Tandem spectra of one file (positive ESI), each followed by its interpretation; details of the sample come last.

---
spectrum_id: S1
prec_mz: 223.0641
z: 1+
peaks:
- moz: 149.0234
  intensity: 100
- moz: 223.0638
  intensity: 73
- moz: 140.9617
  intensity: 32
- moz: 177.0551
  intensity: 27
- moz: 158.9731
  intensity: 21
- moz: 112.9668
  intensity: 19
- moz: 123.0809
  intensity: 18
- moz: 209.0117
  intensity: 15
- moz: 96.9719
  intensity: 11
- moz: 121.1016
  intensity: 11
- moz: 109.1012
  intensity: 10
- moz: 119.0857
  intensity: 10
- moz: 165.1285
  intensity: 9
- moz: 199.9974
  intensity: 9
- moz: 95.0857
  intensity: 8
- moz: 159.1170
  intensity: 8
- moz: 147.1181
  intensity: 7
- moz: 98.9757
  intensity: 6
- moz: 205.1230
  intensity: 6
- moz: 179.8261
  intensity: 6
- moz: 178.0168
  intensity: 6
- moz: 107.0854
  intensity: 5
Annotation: Small ions: 119.0857 C9H11+, 95.0857 C7H11+. Formula: undetermined. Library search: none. Eluted at 9.2 min.

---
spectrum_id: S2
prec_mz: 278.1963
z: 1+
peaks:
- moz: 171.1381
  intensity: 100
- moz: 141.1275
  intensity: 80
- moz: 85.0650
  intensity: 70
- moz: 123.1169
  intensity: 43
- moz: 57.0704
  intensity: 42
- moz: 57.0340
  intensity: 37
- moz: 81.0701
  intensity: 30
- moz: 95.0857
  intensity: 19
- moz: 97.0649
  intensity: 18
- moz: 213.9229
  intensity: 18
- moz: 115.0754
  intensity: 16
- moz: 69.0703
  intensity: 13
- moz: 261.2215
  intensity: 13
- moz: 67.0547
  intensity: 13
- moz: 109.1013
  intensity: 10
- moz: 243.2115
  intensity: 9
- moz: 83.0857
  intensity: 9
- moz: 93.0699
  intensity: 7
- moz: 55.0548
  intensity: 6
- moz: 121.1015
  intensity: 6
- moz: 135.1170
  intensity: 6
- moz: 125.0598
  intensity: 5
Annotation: Best ion formula, uncertain: C13H28NO5+. The call may need more than this one scan. Estimated probability 0.58. Eluted at 9.0 min.
Peak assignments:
55.0548 = C4H7+
57.0340 = C3H5O+
57.0704 = C4H9+
67.0547 = C5H7+
69.0703 = C5H9+
81.0701 = C6H9+
83.0857 = C6H11+
85.0650 = C5H9O+
93.0699 = C7H9+
95.0857 = C7H11+
97.0649 = C6H9O+
109.1013 = C8H13+
115.0754 = C6H11O2+
121.1015 = C9H13+
123.1169 = C9H15+
125.0598 = C7H9O2+
135.1170 = C10H15+
141.1275 = C9H17O+
171.1381 = C10H19O2+

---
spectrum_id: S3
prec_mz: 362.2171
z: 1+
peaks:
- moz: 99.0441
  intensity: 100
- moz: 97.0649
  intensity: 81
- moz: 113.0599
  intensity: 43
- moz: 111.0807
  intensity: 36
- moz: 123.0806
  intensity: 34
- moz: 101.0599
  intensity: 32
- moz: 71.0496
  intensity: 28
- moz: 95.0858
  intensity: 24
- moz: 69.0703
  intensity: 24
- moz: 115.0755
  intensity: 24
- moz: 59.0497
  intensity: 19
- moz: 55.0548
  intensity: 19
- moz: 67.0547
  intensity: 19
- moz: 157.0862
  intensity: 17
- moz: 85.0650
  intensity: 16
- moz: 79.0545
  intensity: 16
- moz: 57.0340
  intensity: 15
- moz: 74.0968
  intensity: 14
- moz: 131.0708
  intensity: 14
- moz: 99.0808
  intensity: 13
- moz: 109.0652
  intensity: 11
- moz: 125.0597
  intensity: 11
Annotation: Likely formula C17H28O7 ([M+NH4]+, ion C17H32NO7+). Estimated probability 0.85. Eluted at 9.3 min.
Peak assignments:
55.0548 = C4H7+
57.0340 = C3H5O+
59.0497 = C3H7O+
67.0547 = C5H7+
69.0703 = C5H9+
71.0496 = C4H7O+
79.0545 = C6H7+
85.0650 = C5H9O+
95.0858 = C7H11+
97.0649 = C6H9O+
99.0441 = C5H7O2+
99.0808 = C6H11O+
101.0599 = C5H9O2+
109.0652 = C7H9O+
111.0807 = C7H11O+
113.0599 = C6H9O2+
115.0755 = C6H11O2+
123.0806 = C8H11O+
125.0597 = C7H9O2+
131.0708 = C6H11O3+
157.0862 = C8H13O3+

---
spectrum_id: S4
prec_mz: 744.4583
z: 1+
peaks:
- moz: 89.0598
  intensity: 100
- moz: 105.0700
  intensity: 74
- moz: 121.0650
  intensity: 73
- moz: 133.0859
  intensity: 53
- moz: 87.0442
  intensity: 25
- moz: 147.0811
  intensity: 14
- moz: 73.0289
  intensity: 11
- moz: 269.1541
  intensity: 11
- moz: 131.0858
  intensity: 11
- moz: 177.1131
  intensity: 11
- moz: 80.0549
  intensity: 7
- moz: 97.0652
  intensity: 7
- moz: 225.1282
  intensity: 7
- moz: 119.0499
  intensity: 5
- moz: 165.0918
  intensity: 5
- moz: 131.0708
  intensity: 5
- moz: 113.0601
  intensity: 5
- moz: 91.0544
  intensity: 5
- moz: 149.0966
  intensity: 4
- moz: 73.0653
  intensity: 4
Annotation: Likely formula C38H62O13 ([M+NH4]+, ion C38H66NO13+). Estimated probability 0.87. Eluted at 8.9 min.
Peak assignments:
73.0289 = C3H5O2+
73.0653 = C4H9O+
87.0442 = C4H7O2+
89.0598 = C4H9O2+
91.0544 = C7H7+
97.0652 = C6H9O+
105.0700 = C8H9+
113.0601 = C6H9O2+
119.0499 = C8H7O+
121.0650 = C8H9O+
131.0708 = C6H11O3+
131.0858 = C10H11+
133.0859 = C6H13O3+
147.0811 = C10H11O+
149.0966 = C10H13O+
165.0918 = C10H13O2+
177.1131 = C8H17O4+
225.1282 = C16H17O+
269.1541 = C18H21O2+

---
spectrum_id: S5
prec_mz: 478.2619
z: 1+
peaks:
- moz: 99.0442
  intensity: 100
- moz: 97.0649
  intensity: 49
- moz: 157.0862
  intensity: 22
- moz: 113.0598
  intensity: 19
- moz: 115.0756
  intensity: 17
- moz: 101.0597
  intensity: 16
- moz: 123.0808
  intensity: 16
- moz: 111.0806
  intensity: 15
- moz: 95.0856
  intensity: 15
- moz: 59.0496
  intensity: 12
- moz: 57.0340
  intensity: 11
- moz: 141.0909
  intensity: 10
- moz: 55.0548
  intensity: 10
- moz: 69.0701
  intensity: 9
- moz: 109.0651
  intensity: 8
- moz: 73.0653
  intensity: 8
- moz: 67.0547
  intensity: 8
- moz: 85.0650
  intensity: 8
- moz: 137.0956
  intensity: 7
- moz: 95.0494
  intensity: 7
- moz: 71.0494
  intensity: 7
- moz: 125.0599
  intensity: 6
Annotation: Small ions: 95.0856 C7H11+, 69.0701 C5H9+, 67.0547 C5H7+, 59.0496 C3H7O+, 57.0340 C3H5O+, 55.0548 C4H7+. Formula candidates: C26H40NO5S+ (100% of fragment height); C29H36NO5+ (100% of fragment height). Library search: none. Eluted at 9.1 min.

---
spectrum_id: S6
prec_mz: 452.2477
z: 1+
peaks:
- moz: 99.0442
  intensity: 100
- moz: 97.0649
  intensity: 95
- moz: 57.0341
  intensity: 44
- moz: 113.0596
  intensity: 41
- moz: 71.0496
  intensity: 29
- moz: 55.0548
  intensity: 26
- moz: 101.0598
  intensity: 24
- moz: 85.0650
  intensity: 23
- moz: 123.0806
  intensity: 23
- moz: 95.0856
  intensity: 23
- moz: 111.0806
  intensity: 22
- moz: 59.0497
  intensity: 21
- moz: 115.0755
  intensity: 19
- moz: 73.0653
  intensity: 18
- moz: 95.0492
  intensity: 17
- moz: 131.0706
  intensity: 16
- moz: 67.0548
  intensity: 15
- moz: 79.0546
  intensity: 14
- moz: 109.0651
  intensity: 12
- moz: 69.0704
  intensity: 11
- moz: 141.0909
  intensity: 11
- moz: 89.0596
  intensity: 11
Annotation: Small ions: 95.0856 C7H11+, 89.0596 C4H9O2+, 79.0546 C6H7+, 69.0704 C5H9+, 67.0548 C5H7+, 59.0497 C3H7O+, 57.0341 C3H5O+, 55.0548 C4H7+. Formula candidates: C24H38NO5S+ (100% of fragment height); C20H38NO10+ (100% of fragment height). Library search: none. Eluted at 9.4 min.

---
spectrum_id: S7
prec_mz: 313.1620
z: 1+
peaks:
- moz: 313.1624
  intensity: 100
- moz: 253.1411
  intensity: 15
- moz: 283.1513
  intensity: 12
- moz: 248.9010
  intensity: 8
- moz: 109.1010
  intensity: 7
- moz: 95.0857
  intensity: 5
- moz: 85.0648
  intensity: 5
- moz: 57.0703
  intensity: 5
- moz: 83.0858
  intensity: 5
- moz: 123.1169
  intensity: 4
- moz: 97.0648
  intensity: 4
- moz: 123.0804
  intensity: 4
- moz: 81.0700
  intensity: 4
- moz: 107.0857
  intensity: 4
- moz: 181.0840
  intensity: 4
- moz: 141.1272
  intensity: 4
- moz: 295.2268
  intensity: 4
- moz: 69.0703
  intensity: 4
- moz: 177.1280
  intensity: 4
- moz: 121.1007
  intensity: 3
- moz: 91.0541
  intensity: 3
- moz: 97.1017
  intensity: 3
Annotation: Likely formula C14H26O6 ([M+Na]+, ion C14H26NaO6+). Another ion of the same compound would help confirm this. Estimated probability 0.83. Eluted at 9.2 min.
Peak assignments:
57.0703 = C4H9+
69.0703 = C5H9+
81.0700 = C6H9+
83.0858 = C6H11+
85.0648 = C5H9O+
91.0541 = C7H7+
95.0857 = C7H11+
97.0648 = C6H9O+
97.1017 = C7H13+
107.0857 = C8H11+
109.1010 = C8H13+
121.1007 = C9H13+
123.0804 = C8H11O+
123.1169 = C9H15+
141.1272 = C9H17O+
177.1280 = C12H17O+
181.0840 = C8H14NaO3+
253.1411 = C12H22NaO4+ loss of C2H4O2
283.1513 = C13H24NaO5+ loss of CH2O
313.1624 = C14H26NaO6+ precursor

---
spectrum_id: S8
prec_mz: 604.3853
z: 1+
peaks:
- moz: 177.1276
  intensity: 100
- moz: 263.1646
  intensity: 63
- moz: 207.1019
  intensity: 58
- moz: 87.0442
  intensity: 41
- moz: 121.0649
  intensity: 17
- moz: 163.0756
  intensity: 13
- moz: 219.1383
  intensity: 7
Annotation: Tentatively Cc1cc(CCC(=O)OCCOCCOCCOC(=O)CCc2cc(C)c(O)c(C(C)(C)C)c2)cc(C(C)(C)C)c1O (C34H50O8, [M+NH4]+). Likely class: Benzene and substituted derivatives. Estimated probability 0.58. Eluted at 9.3 min.
Peak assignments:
87.0442 = C4H7O2+
121.0649 = C8H9O+
163.0756 = C10H11O2+
177.1276 = C12H17O+
207.1019 = C12H15O3+
219.1383 = C14H19O2+
263.1646 = C16H23O3+
Candidates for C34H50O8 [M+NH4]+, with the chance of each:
0.58 Cc1cc(CCC(=O)OCCOCCOCCOC(=O)CCc2cc(C)c(O)c(C(C)(C)C)c2)cc(C(C)(C)C)c1O
0.42 none of these

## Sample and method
Mass spectrometer: Q Exactive
Run type: blank
Data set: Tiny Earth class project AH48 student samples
